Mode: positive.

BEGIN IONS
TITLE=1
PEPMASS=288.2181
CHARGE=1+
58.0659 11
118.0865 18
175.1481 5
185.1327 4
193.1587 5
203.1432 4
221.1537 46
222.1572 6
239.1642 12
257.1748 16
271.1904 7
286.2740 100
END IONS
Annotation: C15H30NO4+; most likely C15H26O4 as [M+NH4]+. No structure assigned. Estimated probability 0.98. Elutes at 572 s.
Annotated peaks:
- 175.1481 C13H19+ (C2H11NO4 lost)
- 185.1327 C14H17+ (CH13NO4 lost)
- 193.1587 C13H21O+ (C2H9NO3 lost)
- 203.1432 C14H19O+ (CH11NO3 lost)
- 221.1537 C14H21O2+ (CH9NO2 lost)
- 239.1642 C14H23O3+ (CH7NO lost)
- 257.1748 C14H25O4+ (CH5N lost)
- 271.1904 C15H27O4+ (NH3 lost)

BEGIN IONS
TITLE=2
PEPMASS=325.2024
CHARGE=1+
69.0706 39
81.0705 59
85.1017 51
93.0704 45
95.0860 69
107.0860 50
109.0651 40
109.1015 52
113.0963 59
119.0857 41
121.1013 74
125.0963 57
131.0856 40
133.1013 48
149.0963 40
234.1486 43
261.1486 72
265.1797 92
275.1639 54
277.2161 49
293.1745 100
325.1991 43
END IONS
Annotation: C18H29O5+; most likely C18H28O5 as [M+H]+. No structure assigned. Estimated probability 0.83. Elutes at 564 s.
Annotated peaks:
- 69.0706 C5H9+
- 81.0705 C6H9+
- 85.1017 C6H13+
- 93.0704 C7H9+
- 95.0860 C7H11+
- 107.0860 C8H11+
- 109.0651 C7H9O+
- 109.1015 C8H13+
- 113.0963 C7H13O+
- 119.0857 C9H11+
- 125.0963 C8H13O+
- 131.0856 C10H11+ (C8H18O5 lost)
- 133.1013 C10H13+ (C8H16O5 lost)
- 149.0963 C10H13O+ (C8H16O4 lost)
- 261.1486 C16H21O3+ (C2H8O2 lost)
- 265.1797 C16H25O3+ (C2H4O2 lost)
- 275.1639 C17H23O3+ (CH6O2 lost)
- 293.1745 C17H25O4+ (CH4O lost)
- 325.1991 C18H29O5+ (precursor)

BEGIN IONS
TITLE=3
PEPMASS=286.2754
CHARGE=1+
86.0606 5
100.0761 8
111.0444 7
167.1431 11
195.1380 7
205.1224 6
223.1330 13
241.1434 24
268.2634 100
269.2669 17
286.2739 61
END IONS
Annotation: C17H36NO2+; most likely C17H35NO2 as [M+H]+. No structure assigned. Estimated probability 0.72. Elutes at 565 s.
Annotated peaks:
- 86.0606 C4H8NO+
- 100.0761 C5H10NO+ (C12H26O lost)
- 268.2634 C17H34NO+ (H2O lost)
- 286.2739 C17H36NO2+ (precursor)

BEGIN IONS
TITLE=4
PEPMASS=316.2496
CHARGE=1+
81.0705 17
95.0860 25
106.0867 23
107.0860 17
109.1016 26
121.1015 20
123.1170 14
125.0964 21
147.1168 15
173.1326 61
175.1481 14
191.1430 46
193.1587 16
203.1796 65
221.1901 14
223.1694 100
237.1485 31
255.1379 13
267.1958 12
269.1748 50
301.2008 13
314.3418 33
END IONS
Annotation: Tentative composition C17H34NO4+. Estimated probability 0.83. Elutes at 572 s.
Annotated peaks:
- 81.0705 C6H9+
- 95.0860 C7H11+
- 107.0860 C8H11+
- 109.1016 C8H13+
- 123.1170 C9H15+ (C8H19NO4 lost)
- 125.0964 C8H13O+ (C9H21NO3 lost)
- 147.1168 C11H15+ (C6H19NO4 lost)
- 173.1326 C13H17+ (C4H17NO4 lost)
- 203.1796 C15H23+ (C2H11NO4 lost)
- 221.1901 C15H25O+ (C2H9NO3 lost)
- 223.1694 C14H23O2+ (C3H11NO2 lost)
- 267.1958 C16H27O3+ (CH7NO lost)

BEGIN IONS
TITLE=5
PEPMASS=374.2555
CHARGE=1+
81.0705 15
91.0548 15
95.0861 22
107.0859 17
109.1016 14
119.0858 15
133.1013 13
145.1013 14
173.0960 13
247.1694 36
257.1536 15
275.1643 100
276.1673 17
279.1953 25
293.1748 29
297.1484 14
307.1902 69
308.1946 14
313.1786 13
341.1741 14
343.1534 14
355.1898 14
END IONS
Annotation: Tentative composition C19H36NO6+. Estimated probability 0.86. Elutes at 569 s.
Annotated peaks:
- 81.0705 C6H9+
- 91.0548 C7H7+
- 95.0861 C7H11+
- 107.0859 C8H11+
- 109.1016 C8H13+
- 119.0858 C9H11+
- 133.1013 C10H13+
- 145.1013 C11H13+
- 173.0960 C12H13O+
- 247.1694 C16H23O2+ (C3H13NO4 lost)
- 257.1536 C17H21O2+ (C2H15NO4 lost)
- 275.1643 C17H23O3+ (C2H13NO3 lost)
- 279.1953 C17H27O3+ (C2H9NO3 lost)
- 293.1748 C17H25O4+ (C2H11NO2 lost)
- 307.1902 C18H27O4+ (CH9NO2 lost)

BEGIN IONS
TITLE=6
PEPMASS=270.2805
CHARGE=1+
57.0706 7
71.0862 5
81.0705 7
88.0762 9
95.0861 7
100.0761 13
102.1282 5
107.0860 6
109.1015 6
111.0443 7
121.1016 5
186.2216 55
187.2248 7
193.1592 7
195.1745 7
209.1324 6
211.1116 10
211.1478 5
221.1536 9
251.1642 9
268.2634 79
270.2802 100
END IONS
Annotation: Composition C17H36NO+; not identified further. Elutes at 565 s.

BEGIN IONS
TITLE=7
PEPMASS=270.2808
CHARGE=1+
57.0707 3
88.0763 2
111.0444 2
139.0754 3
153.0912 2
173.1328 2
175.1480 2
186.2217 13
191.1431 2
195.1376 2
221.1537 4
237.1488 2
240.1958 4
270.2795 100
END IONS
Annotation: Tentative composition C17H36NO+. A better scan would help confirm this. Elutes at 571 s.

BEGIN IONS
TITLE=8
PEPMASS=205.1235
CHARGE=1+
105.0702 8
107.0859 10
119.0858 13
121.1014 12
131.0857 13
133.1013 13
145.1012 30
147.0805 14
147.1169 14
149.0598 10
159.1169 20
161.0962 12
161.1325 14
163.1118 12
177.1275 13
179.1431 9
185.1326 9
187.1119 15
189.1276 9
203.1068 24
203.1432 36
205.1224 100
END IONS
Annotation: Composition C13H17O2+; not identified further. Possibly formed in the source. Estimated probability 0.99. Elutes at 564 s.
Annotated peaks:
- 105.0702 C8H9+ (C5H8O2 lost)
- 107.0859 C8H11+ (C5H6O2 lost)
- 119.0858 C9H11+ (C4H6O2 lost)
- 131.0857 C10H11+ (C3H6O2 lost)
- 133.1013 C10H13+ (C3H4O2 lost)
- 145.1012 C11H13+ (C2H4O2 lost)
- 147.0805 C10H11O+ (C3H6O lost)
- 147.1169 C11H15+ (C2H2O2 lost)
- 149.0598 C9H9O2+ (C4H8 lost)
- 159.1169 C12H15+ (CH2O2 lost)
- 161.0962 C11H13O+ (C2H4O lost)
- 161.1325 C12H17+ (CO2 lost)
- 163.1118 C11H15O+ (C2H2O lost)
- 177.1275 C12H17O+ (CO lost)
- 187.1119 C13H15O+ (H2O lost)
- 205.1224 C13H17O2+ (precursor)

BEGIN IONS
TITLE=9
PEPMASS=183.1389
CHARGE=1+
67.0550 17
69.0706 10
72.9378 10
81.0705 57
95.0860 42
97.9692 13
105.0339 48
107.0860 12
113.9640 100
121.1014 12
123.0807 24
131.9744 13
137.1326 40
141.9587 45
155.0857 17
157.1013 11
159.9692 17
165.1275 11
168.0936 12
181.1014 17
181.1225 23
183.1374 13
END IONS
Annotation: Composition C11H19O2+; not identified further. Possibly formed in the source. Elutes at 574 s.

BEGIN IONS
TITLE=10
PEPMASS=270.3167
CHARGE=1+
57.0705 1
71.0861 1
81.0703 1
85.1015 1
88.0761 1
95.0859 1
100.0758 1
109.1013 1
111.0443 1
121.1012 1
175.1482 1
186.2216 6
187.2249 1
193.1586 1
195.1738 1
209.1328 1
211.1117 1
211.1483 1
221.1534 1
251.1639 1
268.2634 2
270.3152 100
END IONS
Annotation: Composition C18H40N+; not identified further. Elutes at 565 s.

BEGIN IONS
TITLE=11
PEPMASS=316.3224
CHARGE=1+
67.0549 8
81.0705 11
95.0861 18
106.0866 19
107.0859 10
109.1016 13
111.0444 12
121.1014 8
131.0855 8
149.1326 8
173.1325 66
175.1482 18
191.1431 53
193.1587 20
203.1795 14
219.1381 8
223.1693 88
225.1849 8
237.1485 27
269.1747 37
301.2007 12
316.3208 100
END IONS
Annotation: Tentative composition C19H42NO2+. A better scan would help confirm this. Elutes at 570 s.

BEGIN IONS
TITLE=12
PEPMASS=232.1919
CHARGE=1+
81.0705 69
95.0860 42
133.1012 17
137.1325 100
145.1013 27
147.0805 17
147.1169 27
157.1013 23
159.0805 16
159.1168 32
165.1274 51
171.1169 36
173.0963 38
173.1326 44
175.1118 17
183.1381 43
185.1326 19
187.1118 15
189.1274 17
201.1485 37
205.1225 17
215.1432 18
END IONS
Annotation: C12H26NO3+; most likely C12H22O3 as [M+NH4]+. No structure assigned. Elutes at 564 s.

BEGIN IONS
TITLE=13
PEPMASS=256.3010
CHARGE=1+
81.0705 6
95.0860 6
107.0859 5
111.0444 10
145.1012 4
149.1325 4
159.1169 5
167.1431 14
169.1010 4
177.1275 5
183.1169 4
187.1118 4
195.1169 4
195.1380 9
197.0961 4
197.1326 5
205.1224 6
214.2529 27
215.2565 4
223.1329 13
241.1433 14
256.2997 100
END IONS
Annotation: Composition C17H38N+; not identified further. Elutes at 568 s.

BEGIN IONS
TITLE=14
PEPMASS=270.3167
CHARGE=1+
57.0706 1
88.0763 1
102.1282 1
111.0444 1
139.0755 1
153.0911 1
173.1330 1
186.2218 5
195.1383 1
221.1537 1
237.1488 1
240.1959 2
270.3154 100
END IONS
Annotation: Composition C18H40N+; not identified further. Elutes at 570 s.

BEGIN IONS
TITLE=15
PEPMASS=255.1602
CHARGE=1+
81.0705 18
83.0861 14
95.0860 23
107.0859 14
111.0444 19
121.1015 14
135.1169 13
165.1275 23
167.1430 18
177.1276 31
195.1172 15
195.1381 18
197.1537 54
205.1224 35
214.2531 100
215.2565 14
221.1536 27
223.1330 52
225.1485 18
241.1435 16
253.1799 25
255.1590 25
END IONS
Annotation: C14H23O4+; most likely C14H22O4 as [M+H]+. No structure assigned. Estimated probability 0.86. Elutes at 569 s.
Annotated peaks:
- 81.0705 C6H9+ (C8H14O4 lost)
- 83.0861 C6H11+ (C8H12O4 lost)
- 95.0860 C7H11+ (C7H12O4 lost)
- 107.0859 C8H11+ (C6H12O4 lost)
- 111.0444 C6H7O2+ (C8H16O2 lost)
- 135.1169 C10H15+ (C4H8O4 lost)
- 165.1275 C11H17O+ (C3H6O3 lost)
- 167.1430 C11H19O+ (C3H4O3 lost)
- 177.1276 C12H17O+ (C2H6O3 lost)
- 195.1381 C12H19O2+ (C2H4O2 lost)
- 197.1537 C12H21O2+ (C2H2O2 lost)
- 205.1224 C13H17O2+ (CH6O2 lost)
- 223.1330 C13H19O3+ (CH4O lost)
- 225.1485 C13H21O3+ (CH2O lost)
- 241.1435 C13H21O4+ (CH2 lost)
- 255.1590 C14H23O4+ (precursor)

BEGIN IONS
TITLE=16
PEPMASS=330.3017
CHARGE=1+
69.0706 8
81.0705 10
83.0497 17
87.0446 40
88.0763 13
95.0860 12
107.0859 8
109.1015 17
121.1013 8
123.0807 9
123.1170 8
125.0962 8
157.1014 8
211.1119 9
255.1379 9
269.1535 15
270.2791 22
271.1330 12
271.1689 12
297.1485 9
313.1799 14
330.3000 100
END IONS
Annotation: Tentative composition C19H40NO3+. Estimated probability 0.81. Elutes at 569 s.
Annotated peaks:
- 69.0706 C5H9+
- 81.0705 C6H9+
- 83.0497 C5H7O+
- 87.0446 C4H7O2+
- 88.0763 C4H10NO+
- 95.0860 C7H11+
- 107.0859 C8H11+
- 109.1015 C8H13+
- 123.0807 C8H11O+
- 123.1170 C9H15+
- 125.0962 C8H13O+
- 270.2791 C17H36NO+ (C2H4O2 lost)
- 330.3000 C19H40NO3+ (precursor)

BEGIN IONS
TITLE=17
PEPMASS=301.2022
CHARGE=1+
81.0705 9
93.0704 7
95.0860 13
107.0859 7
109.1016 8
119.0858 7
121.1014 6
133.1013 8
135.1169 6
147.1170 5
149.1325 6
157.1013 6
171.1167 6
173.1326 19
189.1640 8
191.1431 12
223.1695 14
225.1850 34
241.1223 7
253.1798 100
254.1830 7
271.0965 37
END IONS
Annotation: Tentative composition C16H29O5+. Estimated probability 0.59. Elutes at 572 s.
Annotated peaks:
- 81.0705 C6H9+
- 93.0704 C7H9+
- 95.0860 C7H11+
- 107.0859 C8H11+ (C8H18O5 lost)
- 109.1016 C8H13+ (C8H16O5 lost)
- 119.0858 C9H11+ (C7H18O5 lost)
- 133.1013 C10H13+ (C6H16O5 lost)
- 135.1169 C10H15+ (C6H14O5 lost)
- 147.1170 C11H15+ (C5H14O5 lost)
- 149.1325 C11H17+ (C5H12O5 lost)
- 157.1013 C12H13+ (C4H16O5 lost)
- 171.1167 C13H15+ (C3H14O5 lost)
- 173.1326 C13H17+ (C3H12O5 lost)
- 189.1640 C14H21+ (C2H8O5 lost)
- 191.1431 C13H19O+ (C3H10O4 lost)
- 223.1695 C14H23O2+ (C2H6O3 lost)
- 225.1850 C14H25O2+ (C2H4O3 lost)
- 253.1798 C15H25O3+ (CH4O2 lost)

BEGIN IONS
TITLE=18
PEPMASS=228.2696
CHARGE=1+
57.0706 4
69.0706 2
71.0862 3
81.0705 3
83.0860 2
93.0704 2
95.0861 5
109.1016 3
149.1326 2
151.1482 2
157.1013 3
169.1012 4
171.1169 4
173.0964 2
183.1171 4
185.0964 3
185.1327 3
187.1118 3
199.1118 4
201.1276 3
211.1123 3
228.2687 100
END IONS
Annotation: Composition C15H34N+; not identified further. Elutes at 567 s.

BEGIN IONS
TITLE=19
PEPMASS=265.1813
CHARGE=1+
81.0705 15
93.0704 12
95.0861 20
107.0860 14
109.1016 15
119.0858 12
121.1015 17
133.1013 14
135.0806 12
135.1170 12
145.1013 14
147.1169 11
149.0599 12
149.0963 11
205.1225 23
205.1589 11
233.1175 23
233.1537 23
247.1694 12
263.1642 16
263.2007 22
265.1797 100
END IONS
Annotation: C16H25O3+; most likely C16H24O3 as [M+H]+. No structure assigned. Estimated probability 0.80. Elutes at 564 s.
Annotated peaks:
- 81.0705 C6H9+ (C10H16O3 lost)
- 93.0704 C7H9+ (C9H16O3 lost)
- 95.0861 C7H11+ (C9H14O3 lost)
- 107.0860 C8H11+ (C8H14O3 lost)
- 109.1016 C8H13+ (C8H12O3 lost)
- 119.0858 C9H11+ (C7H14O3 lost)
- 133.1013 C10H13+ (C6H12O3 lost)
- 135.0806 C9H11O+ (C7H14O2 lost)
- 135.1170 C10H15+ (C6H10O3 lost)
- 145.1013 C11H13+ (C5H12O3 lost)
- 147.1169 C11H15+ (C5H10O3 lost)
- 149.0599 C9H9O2+ (C7H16O lost)
- 149.0963 C10H13O+ (C6H12O2 lost)
- 205.1225 C13H17O2+ (C3H8O lost)
- 205.1589 C14H21O+ (C2H4O2 lost)
- 233.1537 C15H21O2+ (CH4O lost)
- 247.1694 C16H23O2+ (H2O lost)
- 265.1797 C16H25O3+ (precursor)

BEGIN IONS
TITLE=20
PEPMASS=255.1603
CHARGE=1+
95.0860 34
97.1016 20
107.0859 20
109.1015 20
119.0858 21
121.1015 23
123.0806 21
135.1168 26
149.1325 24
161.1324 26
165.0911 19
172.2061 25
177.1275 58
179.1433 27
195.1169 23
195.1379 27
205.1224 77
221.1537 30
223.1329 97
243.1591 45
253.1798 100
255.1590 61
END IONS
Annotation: Composition C14H23O4+; not identified further. Possibly formed in the source. Estimated probability 0.92. Elutes at 564 s.
Annotated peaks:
- 95.0860 C7H11+ (C7H12O4 lost)
- 97.1016 C7H13+ (C7H10O4 lost)
- 107.0859 C8H11+ (C6H12O4 lost)
- 109.1015 C8H13+ (C6H10O4 lost)
- 119.0858 C9H11+ (C5H12O4 lost)
- 123.0806 C8H11O+ (C6H12O3 lost)
- 135.1168 C10H15+ (C4H8O4 lost)
- 149.1325 C11H17+ (C3H6O4 lost)
- 161.1324 C12H17+ (C2H6O4 lost)
- 165.0911 C10H13O2+ (C4H10O2 lost)
- 177.1275 C12H17O+ (C2H6O3 lost)
- 179.1433 C12H19O+ (C2H4O3 lost)
- 195.1379 C12H19O2+ (C2H4O2 lost)
- 205.1224 C13H17O2+ (CH6O2 lost)
- 223.1329 C13H19O3+ (CH4O lost)
- 255.1590 C14H23O4+ (precursor)

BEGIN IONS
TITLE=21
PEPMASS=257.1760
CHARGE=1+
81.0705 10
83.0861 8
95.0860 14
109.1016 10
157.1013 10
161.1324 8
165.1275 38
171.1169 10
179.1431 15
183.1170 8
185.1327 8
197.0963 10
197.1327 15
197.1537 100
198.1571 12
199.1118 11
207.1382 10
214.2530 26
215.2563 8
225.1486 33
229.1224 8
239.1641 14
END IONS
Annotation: C14H25O4+; most likely C14H24O4 as [M+H]+. No structure assigned. Estimated probability 0.89. Elutes at 569 s.
Annotated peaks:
- 81.0705 C6H9+ (C8H16O4 lost)
- 83.0861 C6H11+ (C8H14O4 lost)
- 95.0860 C7H11+ (C7H14O4 lost)
- 109.1016 C8H13+ (C6H12O4 lost)
- 157.1013 C12H13+ (C2H12O4 lost)
- 161.1324 C12H17+ (C2H8O4 lost)
- 165.1275 C11H17O+ (C3H8O3 lost)
- 171.1169 C13H15+ (CH10O4 lost)
- 179.1431 C12H19O+ (C2H6O3 lost)
- 185.1327 C14H17+ (H8O4 lost)
- 197.1537 C12H21O2+ (C2H4O2 lost)
- 207.1382 C13H19O2+ (CH6O2 lost)
- 225.1486 C13H21O3+ (CH4O lost)
- 239.1641 C14H23O3+ (H2O lost)

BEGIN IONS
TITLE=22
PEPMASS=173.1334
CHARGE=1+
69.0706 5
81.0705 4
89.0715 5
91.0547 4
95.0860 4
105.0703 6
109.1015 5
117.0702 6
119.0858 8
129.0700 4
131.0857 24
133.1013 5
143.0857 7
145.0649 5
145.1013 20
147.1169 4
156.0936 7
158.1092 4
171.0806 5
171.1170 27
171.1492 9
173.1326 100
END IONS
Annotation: Composition C13H17+; not identified further. Estimated probability 1.00. Elutes at 574 s.
Annotated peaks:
- 69.0706 C5H9+ (C8H8 lost)
- 81.0705 C6H9+ (C7H8 lost)
- 91.0547 C7H7+ (C6H10 lost)
- 95.0860 C7H11+ (C6H6 lost)
- 105.0703 C8H9+ (C5H8 lost)
- 109.1015 C8H13+ (C5H4 lost)
- 117.0702 C9H9+ (C4H8 lost)
- 119.0858 C9H11+ (C4H6 lost)
- 129.0700 C10H9+ (C3H8 lost)
- 131.0857 C10H11+ (C3H6 lost)
- 133.1013 C10H13+ (C3H4 lost)
- 143.0857 C11H11+ (C2H6 lost)
- 145.1013 C11H13+ (C2H4 lost)
- 147.1169 C11H15+ (C2H2 lost)
- 158.1092 C12H14+•
- 173.1326 C13H17+ (precursor)

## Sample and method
Listed for the study as a whole: Synechococcus, environmental samples
MS platform: Q Exactive HF-X
Preparation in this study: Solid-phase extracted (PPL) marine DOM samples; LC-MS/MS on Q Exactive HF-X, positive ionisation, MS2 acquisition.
Method: positive mode, MS2, Q Exactive HF-X
Project: DOM Interlab-LCMS 2021 - lab 18
